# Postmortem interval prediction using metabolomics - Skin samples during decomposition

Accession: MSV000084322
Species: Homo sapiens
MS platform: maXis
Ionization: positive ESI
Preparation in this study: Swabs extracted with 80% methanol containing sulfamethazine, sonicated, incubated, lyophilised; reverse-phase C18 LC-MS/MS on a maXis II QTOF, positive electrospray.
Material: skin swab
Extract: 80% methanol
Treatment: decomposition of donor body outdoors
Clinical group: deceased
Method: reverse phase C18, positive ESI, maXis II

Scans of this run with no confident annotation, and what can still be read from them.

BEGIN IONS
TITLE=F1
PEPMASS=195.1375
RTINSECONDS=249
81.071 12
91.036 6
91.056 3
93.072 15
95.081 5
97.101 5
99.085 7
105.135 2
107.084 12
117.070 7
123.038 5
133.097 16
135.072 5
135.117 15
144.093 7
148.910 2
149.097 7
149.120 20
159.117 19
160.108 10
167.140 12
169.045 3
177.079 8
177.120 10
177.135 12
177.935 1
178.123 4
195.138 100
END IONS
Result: Ion C12H19O2+, likely [M+H]+ of C12H18O2; structure open.

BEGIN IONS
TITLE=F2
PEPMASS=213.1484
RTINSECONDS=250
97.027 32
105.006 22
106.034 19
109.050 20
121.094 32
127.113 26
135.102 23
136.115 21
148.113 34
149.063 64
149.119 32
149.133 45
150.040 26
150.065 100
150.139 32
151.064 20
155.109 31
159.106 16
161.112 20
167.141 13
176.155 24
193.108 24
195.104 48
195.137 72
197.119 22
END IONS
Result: Best ion formula, uncertain: C12H21O3+. Some main peaks are unassigned, so the spectrum may be mixed.

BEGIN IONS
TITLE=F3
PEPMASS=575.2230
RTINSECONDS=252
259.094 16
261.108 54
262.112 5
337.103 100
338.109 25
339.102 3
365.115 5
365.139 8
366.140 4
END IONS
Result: Best ion formula, uncertain: C31H36NaO9+. (p = 0.60).
Peak assignments: m/z 365.115 C23H18NaO3+ | m/z 337.103 C18H18NaO5+ | m/z 261.108 C13H18NaO4+

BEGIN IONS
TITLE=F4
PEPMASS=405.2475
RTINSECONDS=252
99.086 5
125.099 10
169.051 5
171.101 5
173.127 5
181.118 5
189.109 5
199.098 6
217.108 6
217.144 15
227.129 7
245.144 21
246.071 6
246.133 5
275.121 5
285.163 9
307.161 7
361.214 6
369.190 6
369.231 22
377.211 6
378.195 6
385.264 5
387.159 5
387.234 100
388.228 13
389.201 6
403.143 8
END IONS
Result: Best ion formula, uncertain: C20H37O8+.
Peak assignments: m/z 387.234 C20H35O7+ | m/z 369.231 C20H33O6+ | m/z 227.129 C12H19O4+ | m/z 217.144 C11H21O4+ | m/z 217.108 C10H17O5+ | m/z 199.098 C10H15O4+ | m/z 171.101 C9H15O3+ | m/z 169.051 C8H9O4+

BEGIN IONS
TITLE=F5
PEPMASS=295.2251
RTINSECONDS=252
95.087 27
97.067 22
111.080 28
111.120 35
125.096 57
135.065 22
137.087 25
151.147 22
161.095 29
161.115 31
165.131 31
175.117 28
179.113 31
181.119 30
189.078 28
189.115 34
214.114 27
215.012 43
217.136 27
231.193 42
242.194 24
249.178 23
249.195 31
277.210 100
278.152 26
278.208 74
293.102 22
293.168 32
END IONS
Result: Best ion formula, uncertain: C18H31O3+. Some main peaks are unassigned, so the spectrum may be mixed.

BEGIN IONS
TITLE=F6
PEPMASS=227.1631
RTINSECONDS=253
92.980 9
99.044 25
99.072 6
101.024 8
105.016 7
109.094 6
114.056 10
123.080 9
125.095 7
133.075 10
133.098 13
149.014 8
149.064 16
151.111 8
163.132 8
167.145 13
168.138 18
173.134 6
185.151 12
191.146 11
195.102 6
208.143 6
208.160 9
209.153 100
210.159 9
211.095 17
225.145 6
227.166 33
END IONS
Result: Ion C13H23O3+, likely [M+H]+ of C13H22O3; structure open. (p = 0.73).
Peak assignments: m/z 227.166 precursor | m/z 209.153 C13H21O2+ | m/z 173.134 C13H17+ | m/z 163.132 C8H19O3+ | m/z 151.111 C10H15O+ | m/z 125.095 C8H13O+ | m/z 123.080 C8H11O+ | m/z 101.024 C4H5O3+ | m/z 99.044 C5H7O2+

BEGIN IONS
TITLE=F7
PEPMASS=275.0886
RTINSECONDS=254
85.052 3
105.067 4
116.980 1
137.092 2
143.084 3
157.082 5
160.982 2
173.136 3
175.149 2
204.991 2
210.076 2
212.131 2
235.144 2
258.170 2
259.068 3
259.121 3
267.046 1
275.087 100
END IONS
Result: Ion formula C13H16NaO5+; adduct and structure open. Another ion of the same compound would help confirm this.

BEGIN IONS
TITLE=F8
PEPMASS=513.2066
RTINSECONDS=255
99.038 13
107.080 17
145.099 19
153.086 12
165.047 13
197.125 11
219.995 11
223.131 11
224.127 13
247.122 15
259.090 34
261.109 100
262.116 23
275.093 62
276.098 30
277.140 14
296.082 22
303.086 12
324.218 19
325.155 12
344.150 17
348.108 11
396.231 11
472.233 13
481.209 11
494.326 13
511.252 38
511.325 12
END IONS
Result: Ion C26H34NaO9+, likely [M+Na]+ of C26H34O9; structure open. This scan alone may not settle the call. (p = 0.81).
Peak assignments: m/z 277.140 C14H22NaO4+ | m/z 275.093 C15H15O5+ | m/z 261.109 C13H18NaO4+

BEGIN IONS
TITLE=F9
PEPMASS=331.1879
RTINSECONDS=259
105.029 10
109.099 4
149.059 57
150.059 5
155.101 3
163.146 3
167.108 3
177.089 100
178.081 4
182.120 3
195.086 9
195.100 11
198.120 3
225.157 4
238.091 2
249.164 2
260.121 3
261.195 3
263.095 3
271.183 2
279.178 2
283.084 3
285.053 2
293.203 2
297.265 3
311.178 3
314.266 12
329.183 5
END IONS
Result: Best ion formula, uncertain: C20H27O4+. This scan alone may not settle the call. (p = 0.75).
Peak assignments: m/z 195.100 C11H15O3+ | m/z 177.089 C11H13O2+ | m/z 149.059 C9H9O2+

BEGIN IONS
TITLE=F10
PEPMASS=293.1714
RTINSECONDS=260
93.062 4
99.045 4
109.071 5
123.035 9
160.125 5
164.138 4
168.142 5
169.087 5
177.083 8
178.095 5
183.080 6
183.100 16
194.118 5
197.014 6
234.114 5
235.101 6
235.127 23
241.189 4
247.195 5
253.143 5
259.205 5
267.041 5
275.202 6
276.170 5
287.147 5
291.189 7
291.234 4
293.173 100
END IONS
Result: Best ion formula, uncertain: C17H25O4+. This scan alone may not settle the call.

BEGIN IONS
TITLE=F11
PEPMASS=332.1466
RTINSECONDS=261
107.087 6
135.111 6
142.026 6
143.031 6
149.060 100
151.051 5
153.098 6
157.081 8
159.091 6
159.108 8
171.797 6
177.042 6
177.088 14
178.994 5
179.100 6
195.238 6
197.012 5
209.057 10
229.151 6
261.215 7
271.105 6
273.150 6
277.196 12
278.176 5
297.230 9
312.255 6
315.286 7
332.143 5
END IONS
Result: Ion formula C18H22NO5+; adduct and structure open. This scan alone may not settle the call. (p = 0.96).
Ranked candidates for C18H18O5 [M+NH4]+: Diethylene glycol dibenzoate, O=C(OCCOCCOC(=O)c1ccccc1)c1ccccc1: 0.30 | other: 0.70
Peak assignments: m/z 273.150 C17H21O3+ | m/z 149.060 C9H9O2+

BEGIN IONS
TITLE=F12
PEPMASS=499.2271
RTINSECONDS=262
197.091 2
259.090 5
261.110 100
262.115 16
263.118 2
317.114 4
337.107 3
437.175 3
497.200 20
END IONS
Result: Best ion formula, uncertain: C26H36NaO8+. This scan alone may not settle the call. (p = 0.86)

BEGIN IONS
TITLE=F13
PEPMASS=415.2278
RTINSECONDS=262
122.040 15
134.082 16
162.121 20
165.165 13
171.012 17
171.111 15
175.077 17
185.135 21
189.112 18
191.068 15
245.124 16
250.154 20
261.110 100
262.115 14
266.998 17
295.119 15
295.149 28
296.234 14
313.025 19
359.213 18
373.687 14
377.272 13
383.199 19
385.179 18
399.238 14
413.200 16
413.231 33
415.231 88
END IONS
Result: Best ion formula, uncertain: C21H35O8+. Another ion of the same compound would help confirm this. Some main peaks are unassigned, so the spectrum may be mixed.

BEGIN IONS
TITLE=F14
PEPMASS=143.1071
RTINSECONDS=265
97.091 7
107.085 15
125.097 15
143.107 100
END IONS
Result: Ion C8H15O2+, likely [M+H]+ of C8H14O2; structure open. (p = 0.77).
Ranked candidates for C8H14O2 [M+H]+: CCCC1CCCC(=O)O1: 0.07 | gamma-Octanolactone, CCCCC1CCC(=O)O1: 0.07 | 4,7-dimethyloxepan-2-one, CC1CCC(C)OC(=O)C1: 0.03 | octane-2,7-dione, CC(=O)CCCCC(C)=O: 0.03 | other: 0.80
Peak assignments: m/z 143.107 precursor | m/z 125.097 C8H13O+ | m/z 107.085 C8H11+

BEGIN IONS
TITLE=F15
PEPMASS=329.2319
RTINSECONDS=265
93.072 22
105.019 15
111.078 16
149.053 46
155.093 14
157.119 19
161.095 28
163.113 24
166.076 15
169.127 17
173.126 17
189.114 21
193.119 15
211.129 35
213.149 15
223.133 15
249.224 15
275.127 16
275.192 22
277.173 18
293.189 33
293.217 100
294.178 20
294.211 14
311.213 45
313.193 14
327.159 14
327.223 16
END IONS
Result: Best ion formula, uncertain: C18H33O5+. This scan alone may not settle the call. Some main peaks are unassigned, so the spectrum may be mixed.

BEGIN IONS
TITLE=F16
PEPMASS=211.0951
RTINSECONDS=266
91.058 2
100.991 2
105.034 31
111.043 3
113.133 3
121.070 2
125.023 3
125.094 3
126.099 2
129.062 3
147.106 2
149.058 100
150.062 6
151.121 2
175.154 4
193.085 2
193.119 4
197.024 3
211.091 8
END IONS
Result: Ion formula C11H15O4+; adduct and structure open. This scan alone may not settle the call. Some main peaks are unassigned, so the spectrum may be mixed.

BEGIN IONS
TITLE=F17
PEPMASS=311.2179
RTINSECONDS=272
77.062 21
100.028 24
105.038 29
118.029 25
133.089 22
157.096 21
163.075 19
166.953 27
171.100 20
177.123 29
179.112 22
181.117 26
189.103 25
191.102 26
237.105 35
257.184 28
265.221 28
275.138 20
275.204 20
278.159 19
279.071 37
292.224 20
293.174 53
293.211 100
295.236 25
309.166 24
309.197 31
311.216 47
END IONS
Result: Best ion formula, uncertain: C18H31O4+. This scan alone may not settle the call. Some main peaks are unassigned, so the spectrum may be mixed.

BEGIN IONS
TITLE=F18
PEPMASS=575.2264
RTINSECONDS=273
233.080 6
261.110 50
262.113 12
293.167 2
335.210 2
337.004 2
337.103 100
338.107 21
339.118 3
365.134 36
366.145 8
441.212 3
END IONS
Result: Ion C31H36NaO9+, likely [M+Na]+ of C31H36O9; structure open. (p = 0.78).
Peak assignments: m/z 365.134 C20H22NaO5+ | m/z 337.103 C18H18NaO5+

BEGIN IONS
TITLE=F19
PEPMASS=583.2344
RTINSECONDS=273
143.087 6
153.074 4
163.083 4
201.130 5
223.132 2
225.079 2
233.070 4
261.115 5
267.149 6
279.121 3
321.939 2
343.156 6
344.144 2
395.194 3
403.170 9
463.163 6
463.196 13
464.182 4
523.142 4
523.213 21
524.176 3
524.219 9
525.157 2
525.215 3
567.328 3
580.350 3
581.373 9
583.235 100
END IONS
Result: Losses from the precursor: C2H4O2 to 523.213, C6H12O6 to 403.170.
